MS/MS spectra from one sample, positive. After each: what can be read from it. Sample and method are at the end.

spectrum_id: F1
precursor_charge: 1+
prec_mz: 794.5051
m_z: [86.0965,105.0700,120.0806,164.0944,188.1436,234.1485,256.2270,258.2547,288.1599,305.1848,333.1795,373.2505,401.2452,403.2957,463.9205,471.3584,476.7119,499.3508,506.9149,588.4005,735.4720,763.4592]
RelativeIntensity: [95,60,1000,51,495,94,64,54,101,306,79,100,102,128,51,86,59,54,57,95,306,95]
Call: Ion formula probably C44H68N5O8+. This ion alone may not settle the call. tR 7.5 min.
Peak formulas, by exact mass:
m/z 763.4592 C43H63N4O8+ loss of CH5N
m/z 735.4720 C42H63N4O7+ loss of C2H5NO
m/z 588.4005 C33H54N3O6+
m/z 471.3584 C29H47N2O3+
m/z 403.2957 C24H39N2O3+
m/z 333.1795 C18H25N2O4+
m/z 305.1848 C17H25N2O3+
m/z 288.1599 C17H22NO3+
m/z 258.2547 C14H32N3O+
m/z 256.2270 C15H30NO2+
m/z 234.1485 C14H20NO2+
m/z 188.1436 C13H18N+
m/z 120.0806 C8H10N+
m/z 105.0700 C8H9+
m/z 86.0965 C5H12N+

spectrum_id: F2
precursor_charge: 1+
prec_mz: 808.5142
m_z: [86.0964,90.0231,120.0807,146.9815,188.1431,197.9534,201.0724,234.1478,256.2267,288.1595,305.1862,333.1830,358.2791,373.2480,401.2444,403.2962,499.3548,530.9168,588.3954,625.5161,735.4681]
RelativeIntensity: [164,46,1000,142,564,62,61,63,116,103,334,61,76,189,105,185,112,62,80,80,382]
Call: A weak lead: PS 38:6, C44H74NO10P, [M+H]+. A better scan would help confirm this. tR 7.5 min.
Peak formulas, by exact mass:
m/z 625.5161 C41H69O4+
m/z 499.3548 C28H52O5P+
m/z 403.2962 C22H44O4P+
m/z 401.2444 C21H38O5P+
m/z 373.2480 C20H38O4P+
m/z 305.1862 C15H30O4P+
m/z 288.1595 C17H22NO3+
m/z 256.2267 C15H30NO2+
m/z 234.1478 C14H20NO2+
m/z 188.1431 C13H18N+
m/z 120.0807 C8H10N+
m/z 86.0964 C5H12N+

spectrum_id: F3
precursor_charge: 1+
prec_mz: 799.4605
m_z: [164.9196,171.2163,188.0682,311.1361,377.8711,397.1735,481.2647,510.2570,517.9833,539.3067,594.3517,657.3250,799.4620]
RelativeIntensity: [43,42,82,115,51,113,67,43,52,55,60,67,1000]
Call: Likely formula C44H64N4O8 ([M+Na]+, ion C44H64N4NaO8+). Class: Peptidomimetics. This ion alone may not settle the call. tR 7.6 min.
Peak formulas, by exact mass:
m/z 799.4620 C44H64N4NaO8+ (precursor)
m/z 657.3250 C35H46N4NaO7+
m/z 188.0682 C9H11NNaO2+

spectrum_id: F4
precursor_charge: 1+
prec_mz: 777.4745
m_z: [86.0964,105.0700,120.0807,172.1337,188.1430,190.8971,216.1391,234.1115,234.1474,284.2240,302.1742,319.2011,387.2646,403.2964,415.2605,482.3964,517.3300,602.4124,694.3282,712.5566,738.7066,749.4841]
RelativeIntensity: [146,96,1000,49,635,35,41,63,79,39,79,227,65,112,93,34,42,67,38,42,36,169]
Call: Likely formula C44H64N4O8 ([M+H]+, ion C44H65N4O8+). tR 7.7 min.
Peak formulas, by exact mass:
m/z 749.4841 C43H65N4O7+ loss of CO
m/z 403.2964 C24H39N2O3+
m/z 387.2646 C23H35N2O3+
m/z 319.2011 C18H27N2O3+
m/z 302.1742 C18H24NO3+
m/z 234.1115 C13H16NO3+
m/z 216.1391 C14H18NO+
m/z 188.1430 C13H18N+
m/z 172.1337 C9H18NO2+
m/z 120.0807 C8H10N+
m/z 105.0700 C8H9+
m/z 86.0964 C5H12N+

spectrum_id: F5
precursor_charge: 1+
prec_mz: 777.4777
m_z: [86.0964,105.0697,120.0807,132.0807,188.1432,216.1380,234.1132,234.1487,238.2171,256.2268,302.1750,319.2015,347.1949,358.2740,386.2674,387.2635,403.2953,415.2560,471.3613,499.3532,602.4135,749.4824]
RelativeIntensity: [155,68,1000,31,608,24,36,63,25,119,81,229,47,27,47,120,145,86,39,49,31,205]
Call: Likely formula C44H64N4O8 ([M+H]+, ion C44H65N4O8+). Class: Peptidomimetics. tR 7.7 min.
Peak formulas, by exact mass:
m/z 749.4824 C43H65N4O7+ loss of CO
m/z 499.3532 C30H47N2O4+
m/z 415.2560 C19H35N4O6+
m/z 403.2953 C24H39N2O3+
m/z 387.2635 C23H35N2O3+
m/z 347.1949 C19H27N2O4+
m/z 319.2015 C18H27N2O3+
m/z 302.1750 C18H24NO3+
m/z 256.2268 C15H30NO2+
m/z 234.1487 C14H20NO2+
m/z 188.1432 C13H18N+
m/z 120.0807 C8H10N+
m/z 105.0697 C8H9+
m/z 86.0964 C5H12N+

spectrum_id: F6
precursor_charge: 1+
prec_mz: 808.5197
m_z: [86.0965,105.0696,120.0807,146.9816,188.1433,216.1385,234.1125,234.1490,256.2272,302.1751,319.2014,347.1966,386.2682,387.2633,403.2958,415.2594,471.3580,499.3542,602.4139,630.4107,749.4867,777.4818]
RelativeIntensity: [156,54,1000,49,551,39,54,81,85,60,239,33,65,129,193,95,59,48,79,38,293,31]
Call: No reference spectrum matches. Formula: undetermined. Low-mass fragments fit 120.0807 C8H10N+, 105.0696 C8H9+, 86.0965 C5H12N+. Possible markers: 120.0807 (phenylalanine immonium), 86.0965 (leucine or isoleucine immonium). tR 7.8 min.

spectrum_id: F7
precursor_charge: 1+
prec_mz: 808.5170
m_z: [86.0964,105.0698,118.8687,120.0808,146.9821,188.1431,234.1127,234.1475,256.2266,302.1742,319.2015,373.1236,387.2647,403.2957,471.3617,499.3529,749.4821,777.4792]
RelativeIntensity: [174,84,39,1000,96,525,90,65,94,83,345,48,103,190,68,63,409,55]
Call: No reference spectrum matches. Formula: undetermined. Low-mass fragments fit 120.0808 C8H10N+, 105.0698 C8H9+, 86.0964 C5H12N+. Possible markers: 120.0808 (phenylalanine immonium), 86.0964 (leucine or isoleucine immonium). tR 7.8 min.

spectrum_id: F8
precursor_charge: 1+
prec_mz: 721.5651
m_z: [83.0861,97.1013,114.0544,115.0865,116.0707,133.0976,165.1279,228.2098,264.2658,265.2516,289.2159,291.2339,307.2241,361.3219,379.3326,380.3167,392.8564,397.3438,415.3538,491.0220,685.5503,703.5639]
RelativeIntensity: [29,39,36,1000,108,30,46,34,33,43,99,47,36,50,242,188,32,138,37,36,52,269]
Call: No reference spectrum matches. Formula: undetermined. Low-mass fragments fit 116.0707 C5H10NO2+, 115.0865 C5H11N2O+. tR 7.9 min.

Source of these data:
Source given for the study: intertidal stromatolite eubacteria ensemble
Instrument: Q Exactive
Preparation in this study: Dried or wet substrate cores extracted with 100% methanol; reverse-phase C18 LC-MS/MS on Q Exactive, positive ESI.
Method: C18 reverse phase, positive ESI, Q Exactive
Core depth: top
Time: day 1
Setting: Middle of pool
Extract: methanol (100%)
Material: stromatolite substrate core
Data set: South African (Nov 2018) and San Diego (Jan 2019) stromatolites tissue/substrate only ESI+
